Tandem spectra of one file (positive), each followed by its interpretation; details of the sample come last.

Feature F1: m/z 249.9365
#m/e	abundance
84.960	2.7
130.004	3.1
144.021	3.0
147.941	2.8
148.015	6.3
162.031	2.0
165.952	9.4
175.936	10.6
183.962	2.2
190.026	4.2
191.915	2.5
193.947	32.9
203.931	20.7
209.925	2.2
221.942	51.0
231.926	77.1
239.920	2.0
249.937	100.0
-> Likely inorganic or metal-containing ion. Estimated probability 0.80. RT = 0.2 min

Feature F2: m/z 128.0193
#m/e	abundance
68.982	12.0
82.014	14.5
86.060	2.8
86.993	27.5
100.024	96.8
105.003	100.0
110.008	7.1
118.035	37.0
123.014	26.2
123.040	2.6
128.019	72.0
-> Likely magnesium adduct ion: MgC3H6NO3+. Estimated probability 0.73. RT = 0.3 min

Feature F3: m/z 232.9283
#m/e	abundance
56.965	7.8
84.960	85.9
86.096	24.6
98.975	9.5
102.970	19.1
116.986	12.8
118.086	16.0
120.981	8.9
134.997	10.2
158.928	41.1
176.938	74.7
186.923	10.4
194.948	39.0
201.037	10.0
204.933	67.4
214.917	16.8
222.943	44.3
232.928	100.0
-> Likely inorganic or metal-containing ion. Estimated probability 0.80. RT = 0.3 min

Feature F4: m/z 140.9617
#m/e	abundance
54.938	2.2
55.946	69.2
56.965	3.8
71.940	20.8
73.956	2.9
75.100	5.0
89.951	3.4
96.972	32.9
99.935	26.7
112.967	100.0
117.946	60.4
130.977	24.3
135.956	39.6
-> Likely inorganic or metal-containing ion. Estimated probability 0.80. RT = 0.3 min

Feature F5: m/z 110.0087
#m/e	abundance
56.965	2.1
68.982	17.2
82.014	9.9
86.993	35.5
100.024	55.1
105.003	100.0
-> Likely magnesium adduct ion: MgC3H4NO2+. Estimated probability 0.97. RT = 0.3 min

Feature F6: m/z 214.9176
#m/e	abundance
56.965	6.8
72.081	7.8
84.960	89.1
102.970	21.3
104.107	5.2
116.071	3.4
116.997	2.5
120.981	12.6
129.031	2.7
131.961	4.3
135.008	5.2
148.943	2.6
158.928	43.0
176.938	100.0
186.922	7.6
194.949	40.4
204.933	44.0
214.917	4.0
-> Likely inorganic or metal-containing ion. Estimated probability 0.80. RT = 0.3 min

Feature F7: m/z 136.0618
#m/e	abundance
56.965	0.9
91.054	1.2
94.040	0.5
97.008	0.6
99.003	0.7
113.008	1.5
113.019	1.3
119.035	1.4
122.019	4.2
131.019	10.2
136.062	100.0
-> Composition C5H6N5+; not identified further. RT = 0.3 min

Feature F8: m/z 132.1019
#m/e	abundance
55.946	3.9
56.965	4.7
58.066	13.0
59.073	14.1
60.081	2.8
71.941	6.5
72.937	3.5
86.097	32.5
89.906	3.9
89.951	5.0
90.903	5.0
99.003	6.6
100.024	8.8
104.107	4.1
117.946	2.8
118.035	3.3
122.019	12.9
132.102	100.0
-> Ion C6H14NO2+, likely [M+H]+ of C6H13NO2; structure open. RT = 0.3 min

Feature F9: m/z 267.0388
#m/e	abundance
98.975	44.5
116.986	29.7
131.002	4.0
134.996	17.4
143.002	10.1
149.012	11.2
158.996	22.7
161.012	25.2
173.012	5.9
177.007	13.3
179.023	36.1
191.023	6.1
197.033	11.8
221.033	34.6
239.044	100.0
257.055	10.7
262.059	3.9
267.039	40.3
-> Likely metal adduct ion. Estimated probability 0.75. RT = 0.3 min

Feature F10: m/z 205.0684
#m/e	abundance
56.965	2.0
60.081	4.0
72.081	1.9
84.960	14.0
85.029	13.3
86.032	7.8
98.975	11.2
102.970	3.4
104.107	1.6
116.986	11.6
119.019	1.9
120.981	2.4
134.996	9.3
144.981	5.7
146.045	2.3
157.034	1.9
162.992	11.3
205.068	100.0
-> Tentative composition C6H14NaO6+. The call may need more than this one scan. RT = 0.3 min

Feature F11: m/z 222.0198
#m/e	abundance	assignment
71.073	0.5
84.960	2.0
86.097	15.2	C5H12N+ (HKO4S lost)
98.975	0.7
102.971	0.6
104.107	1.2
162.946	18.5	C2H4KO4S+ (C3H9N lost)
201.051	1.2
222.020	100.0	precursor
-> Likely choline sulfate, C[N+](C)(C)CCOS(=O)(=O)[O-] (C5H13NO4S, [M+K]+). Estimated probability 0.74. RT = 0.3 min.
Ranked candidates for C5H13NO4S [M+K]+: choline sulfate, C[N+](C)(C)CCOS(=O)(=O)[O-]: 0.74; not listed: 0.26

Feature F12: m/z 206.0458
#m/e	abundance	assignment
67.016	1.9
86.097	23.8	C5H12N+ (HNaO4S lost)
126.089	5.1	C5H13NNaO+ (piece *OCC[N+](C)(C)C)
146.972	53.7	C2H4NaO4S+ (C3H9N lost)
164.983	2.2
206.046	100.0	precursor
-> Likely choline sulfate, C[N+](C)(C)CCOS(=O)(=O)[O-] (C5H13NO4S, [M+Na]+). Class: Organic sulfuric acids and derivatives. Estimated probability 0.80. RT = 0.3 min.
Ranked candidates for C5H13NO4S [M+Na]+: choline sulfate, C[N+](C)(C)CCOS(=O)(=O)[O-]: 0.80; not listed: 0.20

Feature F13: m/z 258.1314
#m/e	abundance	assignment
104.107	20.6	C5H14NO+ (C5H7NaO4 lost)
140.068	15.3	C5H11NNaO2+ (C5H10O3 lost)
141.072	12.3
155.068	31.1	C6H12NaO3+ (C4H9NO2 lost)
171.063	100.0	C6H12NaO4+ (C4H9NO lost)
258.131	44.6	precursor
-> Tentative composition C10H21NNaO5+. This ion alone may not settle the call. Estimated probability 0.71. RT = 0.4 min

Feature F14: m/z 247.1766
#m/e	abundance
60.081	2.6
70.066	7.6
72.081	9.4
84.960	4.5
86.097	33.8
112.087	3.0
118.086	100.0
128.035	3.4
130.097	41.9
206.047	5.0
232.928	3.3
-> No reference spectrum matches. Candidate ion formulas, none certain: C10H23N4O3+ (score 0.76, explains 80%). If right, neutral C10H22N4O3, [M+H]+. Assuming C10H23N4O3+: main product ions: 130.097 C5H12N3O+, 118.086 C5H12NO2+, 86.097 C5H12N+, 72.081 C4H10N+, 70.066 C4H8N+. RT = 0.4 min

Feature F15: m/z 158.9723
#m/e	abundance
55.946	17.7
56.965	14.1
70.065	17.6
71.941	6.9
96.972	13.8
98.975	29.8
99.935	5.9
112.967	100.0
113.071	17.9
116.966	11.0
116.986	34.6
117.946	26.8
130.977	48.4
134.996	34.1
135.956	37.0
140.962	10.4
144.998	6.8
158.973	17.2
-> Likely inorganic or metal-containing ion. Estimated probability 0.80. RT = 0.4 min

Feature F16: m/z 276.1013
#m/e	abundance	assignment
58.066	5.0	C3H8N+
59.073	2.6
60.081	3.4
141.012	15.5	C5H5N2OS+ (C5H13NO3 lost)
143.027	2.4
185.061	3.2
200.085	100.0	C8H14N3OS+ (C2H4O3 lost)
202.100	2.3
244.075	10.5	C9H14N3O3S+ (CH4O lost)
276.101	17.1	precursor
-> Tentative composition C10H18N3O4S+. This ion alone may not settle the call. Estimated probability 0.74. RT = 0.4 min

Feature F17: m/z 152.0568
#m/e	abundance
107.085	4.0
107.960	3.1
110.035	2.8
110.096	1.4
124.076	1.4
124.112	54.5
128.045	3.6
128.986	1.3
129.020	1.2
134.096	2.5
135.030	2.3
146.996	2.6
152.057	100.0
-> Composition C5H6N5O+; not identified further. RT = 0.4 min

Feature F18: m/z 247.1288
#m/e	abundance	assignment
55.055	3.2
72.081	100.0	C4H10N+ valine immonium
84.044	42.5	C4H6NO+ (C6H13NO4 lost)
86.078	2.3
86.096	3.0
118.086	71.4	C5H12NO2+ (piece *NC(C(=O)O)C(C)C)
124.087	13.7
130.050	16.8	C5H8NO3+ (piece *C(=O)CCC(N)C(=O)O)
156.102	4.8	C8H14NO2+ (C2H5NO3 lost)
171.827	2.5
184.097	25.4	C9H14NO3+ (CH5NO2 lost)
230.102	13.7	C10H16NO5+ (NH3 lost)
247.129	18.2	precursor
-> Likely gamma-glutamylvaline, CC(C)C(NC(=O)CCC(N)C(=O)O)C(=O)O (C10H18N2O5, [M+H]+). Class: Carboxylic acids and derivatives. Estimated probability 0.71. RT = 0.5 min.
Ranked candidates for C10H18N2O5 [M+H]+: gamma-glutamylvaline, CC(C)C(NC(=O)CCC(N)C(=O)O)C(=O)O: 0.71; 2-amino-5-[[(1S)-1-carboxybutyl]amino]-5-oxopentanoic acid, CCCC(NC(=O)CCC(N)C(=O)O)C(=O)O: 0.04; not listed: 0.25

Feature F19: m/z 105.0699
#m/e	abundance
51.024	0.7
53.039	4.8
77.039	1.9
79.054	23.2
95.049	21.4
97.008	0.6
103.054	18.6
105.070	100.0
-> Composition C8H9+; not identified further. RT = 0.6 min

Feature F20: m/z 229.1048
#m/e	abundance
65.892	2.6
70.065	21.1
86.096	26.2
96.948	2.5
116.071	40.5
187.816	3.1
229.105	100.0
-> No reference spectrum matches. No confident formula. Fragments with one fitting formula: 86.096 C5H12N+, 70.065 C4H8N+. Often a marker: 86.096 (leucine or isoleucine immonium), 70.065 (proline immonium); isomers are possible. RT = 0.6 min

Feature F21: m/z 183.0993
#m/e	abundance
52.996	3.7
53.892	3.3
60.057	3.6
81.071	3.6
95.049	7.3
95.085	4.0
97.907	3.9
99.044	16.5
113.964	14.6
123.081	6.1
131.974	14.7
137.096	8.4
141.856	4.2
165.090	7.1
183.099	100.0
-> Likely inorganic or metal-containing ion. This scan alone may not settle the call. Estimated probability 0.78. RT = 0.7 min

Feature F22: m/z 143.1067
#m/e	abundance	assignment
55.055	6.2	C4H7+ (C4H8O2 lost)
57.070	5.2	C4H9+ (C4H6O2 lost)
67.054	6.0	C5H7+ (C3H8O2 lost)
71.049	67.5	C4H7O+ (C4H8O lost)
73.065	6.7	C4H9O+ (C4H6O lost)
81.070	5.6	C6H9+ (C2H6O2 lost)
83.049	7.6	C5H7O+ (C3H8O lost)
83.086	6.6	C6H11+ (C2H4O2 lost)
85.065	28.9	C5H9O+ (C3H6O lost)
86.060	9.1
97.007	23.4
97.065	7.2	C6H9O+ (C2H6O lost)
97.101	16.7	C7H13+ (CH2O2 lost)
102.013	6.1
107.086	32.8	C8H11+ (2 H2O lost)
120.024	100.0
125.096	17.2	C8H13O+ (H2O lost)
143.107	12.8	precursor
-> Composition C8H15O2+; not identified further. Estimated probability 0.99. RT = 0.8 min

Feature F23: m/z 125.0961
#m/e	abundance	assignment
55.018	7.1	C3H3O+ (C5H10 lost)
55.055	20.4	C4H7+ (C4H6O lost)
55.935	43.7
65.039	8.9	C5H5+ (C3H8O lost)
69.034	21.8	C4H5O+ (C4H8 lost)
69.070	6.9	C5H9+ (C3H4O lost)
79.054	42.2	C6H7+ (C2H6O lost)
81.070	26.3	C6H9+ (C2H4O lost)
83.049	39.8	C5H7O+ (C3H6 lost)
91.054	7.7	C7H7+ (CH6O lost)
97.008	56.2
97.065	34.2	C6H9O+ (C2H4 lost)
105.070	7.3
107.049	7.6
107.085	67.6	C8H11+ (H2O lost)
110.036	7.6
111.044	13.8
125.096	100.0	precursor
-> Ion C8H13O+, likely [M+H]+ of C8H12O; structure open. Estimated probability 0.72. RT = 0.8 min.
Ranked candidates for C8H12O [M+H]+: 3,6-dimethylcyclohex-3-en-1-one, CC1=CCC(C)C(=O)C1: 0.09; 4,5-dimethylcyclohex-3-en-1-one, CC1=CCC(=O)CC1C: 0.04; 3,5-Dimethyl-2-cyclohexen-1-one, CC1=CC(=O)CC(C)C1: 0.03; not listed: 0.84

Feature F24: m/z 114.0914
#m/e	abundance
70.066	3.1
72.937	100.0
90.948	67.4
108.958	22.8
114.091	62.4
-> Tentative composition C6H12NO+. Some main peaks are unassigned, so the spectrum may be mixed. RT = 0.9 min

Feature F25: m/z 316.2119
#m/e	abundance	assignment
53.018	5.7
98.853	7.4
99.045	6.7	C5H7O2+
102.091	8.2	C5H12NO+
123.117	8.1	C9H15+ (C7H15NO5 lost)
149.873	5.9
159.066	31.7	C7H11O4+ (C9H19NO lost)
161.920	6.1
176.092	26.1	C7H14NO4+ (C9H16O lost)
191.188	6.4
216.123	92.1	C10H18NO4+ (C6H12O lost)
316.211	100.0	precursor
-> [M+H]+ of C16H29NO5; best candidate, uncertain: COC(=O)CCC(=O)OCCN1C(C)(C)CC(O)CC1(C)C. Estimated probability 0.63. RT = 1.0 min.
Ranked candidates for C16H29NO5 [M+H]+: COC(=O)CCC(=O)OCCN1C(C)(C)CC(O)CC1(C)C: 0.63; C=C(CC(=O)OC)OOCCN1C(C)(C)CC(O)CC1(C)C: 0.06; COC(=O)CCC(=O)OCCN1C(C)(C)CCC(O)C1(C)C: 0.03; not listed: 0.28

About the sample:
Source given for the study: environmental samples
Instrument: Q Exactive
Method: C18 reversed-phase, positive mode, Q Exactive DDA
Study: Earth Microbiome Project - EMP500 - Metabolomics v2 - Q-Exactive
